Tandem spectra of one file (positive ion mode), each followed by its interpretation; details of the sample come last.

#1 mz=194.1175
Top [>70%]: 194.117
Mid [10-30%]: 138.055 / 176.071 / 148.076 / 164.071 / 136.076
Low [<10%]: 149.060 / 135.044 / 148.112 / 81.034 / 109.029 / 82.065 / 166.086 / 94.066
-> C11H16NO2+; most likely C11H15NO2 as [M+H]+. No structure assigned. (p = 0.79). Eluted at 0.4 min.
Structure candidates for C11H15NO2 [M+H]+, most likely first: Butyl 4-aminobenzoate, CCCCOC(=O)c1ccc(N)cc1, p=0.06 | 4-(Butylamino)benzoic acid, CCCCNc1ccc(C(=O)O)cc1, p=0.04 | other, p=0.90
Peak formulas, by exact mass: m/z 194.117 C11H16NO2+ (precursor) | m/z 166.086 C9H12NO2+ | m/z 164.071 C9H10NO2+ | m/z 149.060 C9H9O2+ | m/z 148.112 C10H14N+ | m/z 148.076 C9H10NO+ | m/z 138.055 C7H8NO2+ | m/z 136.076 C8H10NO+ | m/z 135.044 C8H7O2+ | m/z 109.029 C6H5O2+ | m/z 94.066 C6H8N+ | m/z 82.065 C5H8N+ | m/z 81.034 C5H5O+

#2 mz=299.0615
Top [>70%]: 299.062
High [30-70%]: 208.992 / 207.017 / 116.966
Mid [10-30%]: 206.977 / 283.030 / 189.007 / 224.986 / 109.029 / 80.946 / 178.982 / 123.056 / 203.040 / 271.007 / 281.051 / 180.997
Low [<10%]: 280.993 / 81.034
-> Precursor loses H2O to 281.051. Low-mass fragments fit 81.034 C5H5O+. Eluted at 0.4 min.

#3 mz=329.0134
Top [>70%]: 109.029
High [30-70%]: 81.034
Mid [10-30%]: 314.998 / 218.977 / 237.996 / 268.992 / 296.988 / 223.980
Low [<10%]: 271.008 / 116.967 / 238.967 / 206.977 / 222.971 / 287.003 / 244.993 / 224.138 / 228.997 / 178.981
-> Precursor loses CH4O to 296.988, C2H4O2 to 268.992. Low-mass fragments fit 109.029 C6H5O2+, 81.034 C5H5O+. Eluted at 0.5 min.

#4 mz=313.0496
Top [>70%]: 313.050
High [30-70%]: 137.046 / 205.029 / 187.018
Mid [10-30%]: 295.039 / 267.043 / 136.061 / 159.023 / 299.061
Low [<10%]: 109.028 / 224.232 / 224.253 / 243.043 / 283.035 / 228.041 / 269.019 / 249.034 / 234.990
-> Precursor loses H2O to 295.039. Low-mass fragments fit 109.028 C6H5O2+. Eluted at 0.4 min.

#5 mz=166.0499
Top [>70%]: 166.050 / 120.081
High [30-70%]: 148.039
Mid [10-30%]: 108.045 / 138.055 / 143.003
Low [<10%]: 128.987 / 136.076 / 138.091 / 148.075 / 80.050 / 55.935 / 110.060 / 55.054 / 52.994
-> C8H8NO3+; most likely C8H7NO3 as [M+H]+. No structure assigned. Eluted at 0.4 min.

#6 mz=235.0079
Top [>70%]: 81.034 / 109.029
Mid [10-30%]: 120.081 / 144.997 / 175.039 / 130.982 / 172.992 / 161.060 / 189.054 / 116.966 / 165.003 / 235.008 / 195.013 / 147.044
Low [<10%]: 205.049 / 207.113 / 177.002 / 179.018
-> Ranked ion formulas (unconfirmed): C7H7O9+ (29% of fragment height). Low-mass fragments fit 109.029 C6H5O2+, 81.034 C5H5O+. Eluted at 0.5 min.

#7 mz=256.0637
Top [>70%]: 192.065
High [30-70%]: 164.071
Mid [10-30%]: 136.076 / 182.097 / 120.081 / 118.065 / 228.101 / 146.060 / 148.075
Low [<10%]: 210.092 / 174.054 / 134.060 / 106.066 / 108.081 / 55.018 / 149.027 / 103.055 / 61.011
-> Ranked ion formulas (unconfirmed): C11H14NO4S+ (65% of fragment height). The first would be C11H13NO4S as [M+H]+. Under C11H14NO4S+: fragments: 192.065 C10H10NO3+, 164.071 C9H10NO2+, 149.027 C5H9O3S+, 148.075 C9H10NO+, 146.060 C9H8NO+, 136.076 C8H10NO+, 134.060 C8H8NO+, 120.081 C8H10N+, 118.065 C8H8N+, 108.081 C7H10N+, 106.066 C7H8N+, 103.055 C8H7+, 55.018 C3H3O+. Eluted at 0.4 min.

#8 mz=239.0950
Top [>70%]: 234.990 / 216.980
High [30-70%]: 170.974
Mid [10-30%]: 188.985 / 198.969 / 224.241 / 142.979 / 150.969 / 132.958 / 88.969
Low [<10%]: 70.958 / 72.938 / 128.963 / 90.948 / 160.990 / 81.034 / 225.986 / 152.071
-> Low-mass fragments fit 81.034 C5H5O+. Eluted at 0.4 min.

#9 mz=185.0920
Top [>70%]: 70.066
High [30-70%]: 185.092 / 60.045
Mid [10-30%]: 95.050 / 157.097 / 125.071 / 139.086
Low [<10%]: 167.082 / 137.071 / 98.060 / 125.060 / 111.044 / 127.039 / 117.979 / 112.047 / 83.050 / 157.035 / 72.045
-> C8H13N2O3+; most likely C8H12N2O3 as [M+H]+. No structure assigned. Likely class: Carboxylic acids and derivatives. (p = 0.86). Eluted at 0.4 min.
Structure candidates for C8H12N2O3 [M+H]+, most likely first: O=C1NC(CO)C(=O)N2CCCC12, p=0.49 | other, p=0.51
Peak formulas, by exact mass: m/z 185.092 C8H13N2O3+ (precursor) | m/z 167.082 C8H11N2O2+ | m/z 157.097 C7H13N2O2+ | m/z 139.086 C7H11N2O+ | m/z 137.071 C7H9N2O+ | m/z 127.039 C6H7O3+ | m/z 125.071 C6H9N2O+ | m/z 125.060 C7H9O2+ | m/z 111.044 C6H7O2+ | m/z 98.060 C5H8NO+ | m/z 95.050 C6H7O+ | m/z 70.066 C4H8N+ | m/z 60.045 C2H6NO+

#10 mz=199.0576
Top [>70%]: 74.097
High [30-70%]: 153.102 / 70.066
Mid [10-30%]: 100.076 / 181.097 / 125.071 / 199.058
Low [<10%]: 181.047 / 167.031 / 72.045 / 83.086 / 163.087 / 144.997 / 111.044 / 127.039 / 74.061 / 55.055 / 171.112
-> Low-mass fragments fit 125.071 C6H9N2O+. Eluted at 0.4 min.

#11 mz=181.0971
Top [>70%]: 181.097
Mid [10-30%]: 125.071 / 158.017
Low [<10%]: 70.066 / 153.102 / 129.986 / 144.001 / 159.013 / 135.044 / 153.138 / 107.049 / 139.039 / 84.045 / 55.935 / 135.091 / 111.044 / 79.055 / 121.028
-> Ion formula probably C9H13N2O2+. (p = 0.68). Eluted at 0.4 min.
Peak formulas, by exact mass: m/z 181.097 C9H13N2O2+ (precursor) | m/z 153.102 C8H13N2O+ | m/z 135.091 C8H11N2+ | m/z 135.044 C8H7O2+ | m/z 125.071 C6H9N2O+ | m/z 121.028 C7H5O2+ | m/z 111.044 C6H7O2+ | m/z 107.049 C7H7O+ | m/z 84.045 C4H6NO+ | m/z 79.055 C6H7+ | m/z 70.066 C4H8N+

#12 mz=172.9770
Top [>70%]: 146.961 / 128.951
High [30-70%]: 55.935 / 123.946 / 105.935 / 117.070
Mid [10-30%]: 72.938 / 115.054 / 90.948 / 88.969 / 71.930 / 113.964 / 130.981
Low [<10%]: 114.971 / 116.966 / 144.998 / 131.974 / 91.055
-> Reads as inorganic or metal-containing ion. (p = 0.80). Eluted at 0.5 min.

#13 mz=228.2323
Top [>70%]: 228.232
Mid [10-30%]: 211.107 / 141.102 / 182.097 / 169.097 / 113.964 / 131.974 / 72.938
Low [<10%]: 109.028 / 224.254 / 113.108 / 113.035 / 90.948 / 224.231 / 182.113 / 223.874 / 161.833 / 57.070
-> Ion formula probably C14H30NO+. This scan alone may not settle the call. Some main peaks are unassigned, so the spectrum may be mixed. Eluted at 0.5 min.

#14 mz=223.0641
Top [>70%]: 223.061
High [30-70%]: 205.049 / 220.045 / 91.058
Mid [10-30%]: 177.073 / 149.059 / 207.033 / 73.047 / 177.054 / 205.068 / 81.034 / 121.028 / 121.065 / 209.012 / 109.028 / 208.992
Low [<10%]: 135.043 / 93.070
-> Low-mass fragments fit 93.070 C7H9+, 81.034 C5H5O+. Eluted at 0.4 min.

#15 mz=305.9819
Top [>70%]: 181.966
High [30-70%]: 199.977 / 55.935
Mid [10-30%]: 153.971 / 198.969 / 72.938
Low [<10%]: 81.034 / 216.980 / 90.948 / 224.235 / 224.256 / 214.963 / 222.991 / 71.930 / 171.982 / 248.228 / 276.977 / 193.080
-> Reads as inorganic or metal-containing ion. (p = 0.80). Eluted at 0.5 min.

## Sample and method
Listed for the study as a whole: Botrytis cinerea, Bacillus subtilis
Acquired on: Q Exactive HF
Method: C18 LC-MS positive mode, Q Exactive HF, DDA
Dataset: Botrytis-Bacillus - Interaction
Accession: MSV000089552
